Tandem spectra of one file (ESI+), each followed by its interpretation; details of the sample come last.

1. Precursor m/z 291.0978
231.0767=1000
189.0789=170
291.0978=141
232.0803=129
Ion formula probably C14H15N2O5+. This scan alone may not settle the call. Retention 2.2 min.
Assigned peaks: m/z 291.0978 C14H15N2O5+ precursor | m/z 231.0767 C12H11N2O3+ loss of C2H4O2 | m/z 189.0789 C11H11NO2+•

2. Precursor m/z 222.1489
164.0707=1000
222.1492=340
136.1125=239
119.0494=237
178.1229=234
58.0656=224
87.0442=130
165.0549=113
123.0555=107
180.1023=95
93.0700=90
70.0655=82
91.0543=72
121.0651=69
Ion formula probably C13H20NO2+. Retention 2.2 min.
Assigned peaks: m/z 222.1492 C13H20NO2+ precursor | m/z 180.1023 C10H14NO2+ loss of C3H6 | m/z 178.1229 C11H16NO+ loss of C2H4O | m/z 164.0707 C9H10NO2+ loss of C4H10 | m/z 136.1125 C9H14N+ loss of C4H6O2 | m/z 121.0651 C8H9O+ | m/z 119.0494 C8H7O+ | m/z 93.0700 C7H9+ | m/z 91.0543 C7H7+ | m/z 87.0442 C4H7O2+ | m/z 70.0655 C4H8N+ | m/z 58.0656 C3H8N+

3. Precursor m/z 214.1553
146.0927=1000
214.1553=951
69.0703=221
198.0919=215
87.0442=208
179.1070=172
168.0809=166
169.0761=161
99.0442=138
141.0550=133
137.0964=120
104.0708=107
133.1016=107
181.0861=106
C10H20N3O2+; most likely C10H19N3O2 as [M+H]+. No structure assigned. Retention 2.2 min.
Assigned peaks: m/z 214.1553 C10H20N3O2+ precursor | m/z 146.0927 C5H12N3O2+ loss of C5H8 | m/z 137.0964 C9H13O+ loss of CH7N3O | m/z 104.0708 C4H10NO2+ | m/z 99.0442 C5H7O2+ | m/z 87.0442 C4H7O2+ | m/z 69.0703 C5H9+
Possible structures for C10H19N3O2 [M+H]+ (probability): N-(3-carboxypropyl)-N-(3-methyl-2-butenyl) guanidine, CC(C)=CCN(CCCC(=O)O)C(=N)N (0.12) | CC(C)=CCNC(N)=NCCCC(=O)O (0.06) | CC(C)=CCOC(=O)CCCN=C(N)N (in silico) (0.04) | none of these (0.78)

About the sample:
Organism or sample type: Homo sapiens
MS platform: Q Exactive
Study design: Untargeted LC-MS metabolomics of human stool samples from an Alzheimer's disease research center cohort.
This injection: material: stool
Study: U19 Stanford ADRC Samples
